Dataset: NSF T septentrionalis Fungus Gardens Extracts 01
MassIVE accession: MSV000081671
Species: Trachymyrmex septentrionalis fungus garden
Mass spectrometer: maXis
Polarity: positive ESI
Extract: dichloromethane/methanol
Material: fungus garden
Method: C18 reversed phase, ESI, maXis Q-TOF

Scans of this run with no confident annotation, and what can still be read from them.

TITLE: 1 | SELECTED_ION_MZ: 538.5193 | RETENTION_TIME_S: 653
180.1713 <6> 196.2060 <15>[C13H26N+] 208.2062 <100>[C14H26N+]
209.2115 <15> 226.2190 <21> 227.2182 <3>
282.2756 <10> 283.2756 <3> 300.3054 <4>
Assignment: A weak lead: Cer 34:1;O2, C34H67NO3, [M+H]+. A better scan would help confirm this. (p = 0.54)

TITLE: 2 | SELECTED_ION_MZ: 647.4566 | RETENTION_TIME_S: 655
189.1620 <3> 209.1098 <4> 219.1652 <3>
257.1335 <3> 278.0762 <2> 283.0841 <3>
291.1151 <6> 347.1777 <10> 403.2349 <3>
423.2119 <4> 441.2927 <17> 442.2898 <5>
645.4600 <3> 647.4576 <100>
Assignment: The ion is C42H64O3P+. A better scan would help confirm this.

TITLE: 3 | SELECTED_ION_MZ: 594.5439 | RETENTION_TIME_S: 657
247.2451 <13> 259.2465 <23> 264.2604 <10>
276.2670 <100>[C19H34N+] 277.2742 <32> 284.3069 <10>
287.2365 <10>[C20H31O+] 294.2784 <15>[C19H36NO+] 300.3025 <13>
301.2912 <15> 310.3027 <10> 310.3315 <9>
314.2975 <9> 558.5230 <10>[C37H68NO2+]
Assignment: Ion formula probably C37H72NO4+. (p = 0.88)

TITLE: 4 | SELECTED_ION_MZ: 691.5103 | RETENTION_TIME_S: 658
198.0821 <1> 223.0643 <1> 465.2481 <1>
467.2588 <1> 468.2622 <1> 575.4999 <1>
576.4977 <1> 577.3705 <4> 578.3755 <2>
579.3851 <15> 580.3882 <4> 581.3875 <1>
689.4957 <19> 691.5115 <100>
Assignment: Ranked ion formulas (unconfirmed): C36H71N2O10+ 0.36.

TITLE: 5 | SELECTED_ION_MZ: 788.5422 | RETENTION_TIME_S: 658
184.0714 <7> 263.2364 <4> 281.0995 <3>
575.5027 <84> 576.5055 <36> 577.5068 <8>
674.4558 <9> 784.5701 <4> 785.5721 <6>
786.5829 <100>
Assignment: The ion is C42H79NO10P+. A better scan would help confirm this.

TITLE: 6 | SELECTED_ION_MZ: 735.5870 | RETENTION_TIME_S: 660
279.1291 <13> 297.1450 <10>[C14H21N2O5+] 391.2580 <100>[C22H35N2O4+]
392.2627 <18> 409.2683 <36>[C22H37N2O5+] 410.2723 <9>
497.2760 <15> 521.3934 <68>[C30H53N2O5+] 522.3974 <20>
523.4016 <9> 623.4703 <10> 651.5277 <19>[C38H71N2O6+]
652.5337 <10> 735.5808 <22>[C43H79N2O7+ precursor]
Assignment: Ion formula probably C43H79N2O7+. (p = 0.59)

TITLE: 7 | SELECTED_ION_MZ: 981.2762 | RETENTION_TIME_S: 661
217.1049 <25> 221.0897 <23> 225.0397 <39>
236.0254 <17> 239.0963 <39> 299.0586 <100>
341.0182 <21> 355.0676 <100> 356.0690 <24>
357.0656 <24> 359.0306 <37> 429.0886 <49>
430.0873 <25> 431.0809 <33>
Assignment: Likely siloxane background ion. A better scan would help confirm this. (p = 0.93)

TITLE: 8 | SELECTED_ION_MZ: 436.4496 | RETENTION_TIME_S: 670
203.1091 <4> 352.3662 <3> 354.3728 <100>[C23H48NO+]
354.4204 <6> 355.3775 <22> 356.3795 <6>
433.2028 <5> 436.4485 <21>[C29H58NO+ precursor]
Assignment: The ion is C29H58NO+. A better scan would help confirm this. (p = 0.96).
Ranked candidates for C29H57NO [M+H]+: N-cyclohexyl-N-methyldocosanamide, CCCCCCCCCCCCCCCCCCCCCC(=O)N(C)C1CCCCC1: 0.11; CCCCCCCCCCCCCCCCCCCCCCC(=O)NC1CCCCC1 (in silico): 0.07; none of these: 0.82

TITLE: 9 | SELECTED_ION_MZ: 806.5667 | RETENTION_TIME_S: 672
236.0291 <100>[C5H12NNaO6P+] 319.2591 <13>[C19H36NaO2+] 575.5019 <12>
597.4828 <18> 601.5200 <23>[C39H69O4+] 621.4780 <18>
623.5045 <33>[C41H67O4+] 624.5018 <16> 625.5063 <12>
747.4879 <35> 748.4982 <15>[C41H74NaO8P+•] 803.5604 <13>
804.5900 <54> 806.5778 <12>
Assignment: A weak lead: PC O-36:4;O, C44H82NO8P, [M+Na]+. (p = 0.63)

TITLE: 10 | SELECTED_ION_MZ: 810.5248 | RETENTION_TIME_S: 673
218.0201 <6> 236.0294 <100>[C5H12NNaO6P+] 237.0327 <5>
575.5067 <12>[C40H65NO+•] 576.5044 <7> 597.4893 <13>[C39H65O4+]
598.4894 <5> 599.4914 <5> 601.5195 <9>[C39H69O4+]
623.5014 <8> 695.4708 <13> 696.4733 <6>
808.5739 <7> 810.5208 <6>[C42H78NNaO10P+ precursor]
Assignment: Likely formula C42H78NO10P ([M+Na]+, ion C42H78NNaO10P+). (p = 0.89).
Ranked candidates for C42H78NO10P [M+Na]+: CCCCCC=CCC=CCCCCCCCC(=O)OC(COC(=O)CCCCCCCCCCCCCCC)COP(=O)(O)OCCNC(C)C(=O)O: 0.30; none of these: 0.70

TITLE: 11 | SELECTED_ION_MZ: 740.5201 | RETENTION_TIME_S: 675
187.1489 <18>[C14H19+] 223.0615 <18>[C14H9NO2+•] 263.2404 <16>
283.2631 <16>[C18H35O2+] 306.2802 <16>[C20H36NO+] 337.2811 <16>
421.3099 <14> 573.3845 <17> 577.5144 <14>
599.4974 <99> 600.5098 <100>[C35H71NO4P+] 601.5002 <31>
708.5998 <15> 737.5292 <25>
Assignment: Probably PE 36:4, C41H74NO8P, as [M+H]+. (p = 0.83)

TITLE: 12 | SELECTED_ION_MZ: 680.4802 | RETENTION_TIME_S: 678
439.2028 <10>[C26H32O4P+] 440.2047 <4> 495.2666 <90>[C30H40O4P+]
496.2686 <18> 551.3285 <100>[C34H48O4P+] 552.3328 <34>
553.3271 <8> 607.3904 <75>[C38H56O4P+] 608.3956 <26>
609.3929 <10> 663.4470 <9> 664.4501 <9>[C41H63NO4P+]
Assignment: Tentatively Tris(2,4-di-tert-butylphenyl)phosphate, CC(C)(C)c1ccc(OP(=O)(Oc2ccc(C(C)(C)C)cc2C(C)(C)C)Oc2ccc(C(C)(C)C)cc2C(C)(C)C)c(C(C)(C)C)c1 (C42H63O4P, [M+NH4]+). (p = 0.67).
Ranked candidates for C42H63O4P [M+NH4]+: Tris(2,4-di-tert-butylphenyl)phosphate, CC(C)(C)c1ccc(OP(=O)(Oc2ccc(C(C)(C)C)cc2C(C)(C)C)Oc2ccc(C(C)(C)C)cc2C(C)(C)C)c(C(C)(C)C)c1: 0.67; none of these: 0.33

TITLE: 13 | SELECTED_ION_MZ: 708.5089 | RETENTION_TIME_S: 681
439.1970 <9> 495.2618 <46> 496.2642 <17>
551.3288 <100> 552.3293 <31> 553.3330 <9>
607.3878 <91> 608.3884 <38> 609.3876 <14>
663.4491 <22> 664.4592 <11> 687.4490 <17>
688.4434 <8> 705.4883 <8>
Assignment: Ranked ion formulas (unconfirmed): C46H66N3O3+ 0.11. Losses from the precursor: C2H7N to 663.4491.

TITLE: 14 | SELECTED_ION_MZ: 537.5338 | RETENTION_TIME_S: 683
254.2509 <3> 281.2954 <19>[C18H37N2+] 282.2800 <100>[C18H36NO+]
283.2833 <24> 299.3035 <14> 300.3065 <4>
Assignment: [M+H]+ of C34H68N2O2; a weak lead is N-[2-(hexadecanoylamino)ethyl]hexadecanamide, CCCCCCCCCCCCCCCC(=O)NCCNC(=O)CCCCCCCCCCCCCCC or something close to it. A better scan would help confirm this. (p = 0.59).
Ranked candidates for C34H68N2O2 [M+H]+: N-[2-(hexadecanoylamino)ethyl]hexadecanamide, CCCCCCCCCCCCCCCC(=O)NCCNC(=O)CCCCCCCCCCCCCCC: 0.59; none of these: 0.41

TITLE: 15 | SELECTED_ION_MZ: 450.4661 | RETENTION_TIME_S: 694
368.3893 <100>[C24H50NO+] 369.3919 <22> 370.3934 <5>
450.4669 <29>[C30H60NO+ precursor]
Assignment: Likely formula C30H59NO ([M+H]+, ion C30H60NO+). Likely class: Fatty Acyls. (p = 0.80)

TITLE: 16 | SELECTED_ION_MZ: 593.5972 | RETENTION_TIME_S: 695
272.1084 <6> 300.0668 <5> 308.3032 <8>
309.3296 <17> 310.3111 <100>[C20H40NO+] 311.3117 <33>
327.3424 <12> 329.2196 <7> 338.3373 <7>
339.3076 <5> 517.5512 <5> 577.9133 <5>
Assignment: [M+H]+ of C38H76N2O2; a weak lead is CCCCCCCCCCCCCCCCCC(=O)NCCNC(=O)CCCCCCCCCCCCCCCCC or something close to it. A better scan would help confirm this. (p = 0.66).
Ranked candidates for C38H76N2O2 [M+H]+: CCCCCCCCCCCCCCCCCC(=O)NCCNC(=O)CCCCCCCCCCCCCCCCC: 0.66; none of these: 0.34

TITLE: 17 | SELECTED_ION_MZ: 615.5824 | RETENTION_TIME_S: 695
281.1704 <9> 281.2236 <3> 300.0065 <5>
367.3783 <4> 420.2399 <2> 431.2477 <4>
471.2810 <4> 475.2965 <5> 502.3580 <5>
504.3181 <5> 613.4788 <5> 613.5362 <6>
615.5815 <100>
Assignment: Ion formula probably C38H76N2NaO2+. Another ion of the same compound would help confirm this.

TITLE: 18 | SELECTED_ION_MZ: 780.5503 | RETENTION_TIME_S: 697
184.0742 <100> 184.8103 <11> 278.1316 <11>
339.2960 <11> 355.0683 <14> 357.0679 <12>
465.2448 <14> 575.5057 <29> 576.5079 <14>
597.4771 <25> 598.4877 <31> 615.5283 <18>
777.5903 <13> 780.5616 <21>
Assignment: Ion formula probably C42H80NNaO8P+. Another ion of the same compound would help confirm this.

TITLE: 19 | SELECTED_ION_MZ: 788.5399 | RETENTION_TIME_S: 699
184.0731 <91>[C5H15NO4P+] 189.1664 <17> 257.1034 <16>[C15H15NO3+•]
279.1093 <22>[C14H17NO5+•] 298.0772 <18> 336.2534 <22>[C20H34NO3+]
567.3652 <18>[C28H56O9P+] 575.5068 <100>[C40H65NO+•] 576.5202 <29>[C33H70NO6+]
700.4428 <16> 728.4774 <28> 729.6412 <20>
785.9958 <20> 786.5650 <29>
Assignment: Ion formula probably C42H79NO10P+. A better scan would help confirm this. (p = 0.78)

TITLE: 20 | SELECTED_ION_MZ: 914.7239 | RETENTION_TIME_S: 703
276.1518 <14>[C20H20O+•] 293.1035 <28>[C18H15NO3+•] 293.1750 <31>[C17H25O4+]
307.2628 <100>[C20H35O2+] 309.0963 <18> 309.2771 <62>[C20H37O2+]
310.2784 <16> 311.1095 <50> 330.1274 <11>[C25H16N+]
464.3160 <16>[C30H42NO3+] 600.4961 <11>[C38H66NO4+] 857.6259 <14>
911.6859 <15> 912.6349 <14>
Assignment: Ion formula probably C59H96NO6+. (p = 0.54)

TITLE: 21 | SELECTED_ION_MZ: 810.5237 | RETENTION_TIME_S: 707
236.0307 <100> 237.0322 <23> 300.0670 <16>
477.3552 <12> 576.5405 <11> 624.5046 <16>
625.5139 <21> 695.4724 <14> 697.4811 <13>[C39H70O8P+]
709.0090 <14> 724.2154 <12> 748.4860 <14>[C40H72NNaO8P+]
752.6707 <10> 808.5773 <11>
Assignment: Ion formula probably C42H78NNaO10P+. (p = 0.54)

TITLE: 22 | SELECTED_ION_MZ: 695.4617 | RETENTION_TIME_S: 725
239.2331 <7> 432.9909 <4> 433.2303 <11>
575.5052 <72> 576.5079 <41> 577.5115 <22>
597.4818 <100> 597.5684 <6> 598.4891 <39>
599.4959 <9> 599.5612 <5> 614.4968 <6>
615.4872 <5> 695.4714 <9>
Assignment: The ion is C37H69NaO8P+.

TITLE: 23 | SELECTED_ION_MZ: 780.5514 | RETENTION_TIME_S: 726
184.0724 <100> 208.0059 <5> 504.2486 <4>
575.4988 <10>[C35H68NaO4+] 576.4989 <7>[C36H66NO4+] 597.4893 <29>[C39H65O4+]
598.4940 <9> 599.4921 <9> 648.4341 <4>[C35H64NNaO6P+]
721.4788 <19>[C39H71NaO8P+] 722.4936 <6> 723.4863 <5>
741.4407 <6> 780.5448 <15>[C42H80NNaO8P+ precursor]
Assignment: Ion formula probably C42H80NNaO8P+. Likely class: Glycerophospholipids. (p = 0.62)

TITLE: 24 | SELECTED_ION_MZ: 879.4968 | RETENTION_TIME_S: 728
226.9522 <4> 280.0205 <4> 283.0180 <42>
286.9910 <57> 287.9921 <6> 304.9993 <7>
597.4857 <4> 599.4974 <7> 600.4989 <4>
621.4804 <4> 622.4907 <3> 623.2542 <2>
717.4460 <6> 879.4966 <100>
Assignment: Ion formula probably C45H77NaO13P+. A better scan would help confirm this.

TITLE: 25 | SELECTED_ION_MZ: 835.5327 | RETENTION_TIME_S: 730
236.0407 <6> 239.2389 <4> 245.2240 <4>
263.2412 <7> 542.1877 <3> 575.5033 <100>[C37H67O4+]
576.5114 <43>[C37H68O4+•] 577.5155 <11> 582.1684 <5>
Assignment: Likely formula C43H79O13P ([M+H]+, ion C43H80O13P+). (p = 0.74)

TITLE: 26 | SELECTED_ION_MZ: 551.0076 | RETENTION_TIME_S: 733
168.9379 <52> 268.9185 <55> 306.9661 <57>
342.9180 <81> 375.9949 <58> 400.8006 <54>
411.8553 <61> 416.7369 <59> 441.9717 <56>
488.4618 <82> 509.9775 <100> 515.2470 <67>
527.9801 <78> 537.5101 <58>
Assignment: Likely inorganic or metal-containing ion. (p = 0.65)

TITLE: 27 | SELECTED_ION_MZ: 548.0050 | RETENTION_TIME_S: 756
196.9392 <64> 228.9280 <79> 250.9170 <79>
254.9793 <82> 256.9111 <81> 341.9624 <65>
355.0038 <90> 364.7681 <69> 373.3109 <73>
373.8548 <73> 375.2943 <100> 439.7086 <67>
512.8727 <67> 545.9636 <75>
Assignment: Likely inorganic or metal-containing ion. (p = 0.65)

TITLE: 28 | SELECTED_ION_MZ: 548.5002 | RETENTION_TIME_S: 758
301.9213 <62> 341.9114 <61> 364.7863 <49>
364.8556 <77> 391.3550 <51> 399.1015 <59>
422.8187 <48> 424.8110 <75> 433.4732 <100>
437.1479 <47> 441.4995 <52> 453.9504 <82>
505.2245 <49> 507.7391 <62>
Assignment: Likely inorganic or metal-containing ion. (p = 0.65)

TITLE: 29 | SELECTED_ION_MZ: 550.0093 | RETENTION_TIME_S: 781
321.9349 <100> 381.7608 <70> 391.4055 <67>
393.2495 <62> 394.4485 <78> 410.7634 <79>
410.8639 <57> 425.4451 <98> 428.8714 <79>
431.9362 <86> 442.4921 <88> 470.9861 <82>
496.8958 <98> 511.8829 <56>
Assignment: Likely inorganic or metal-containing ion. (p = 0.65)
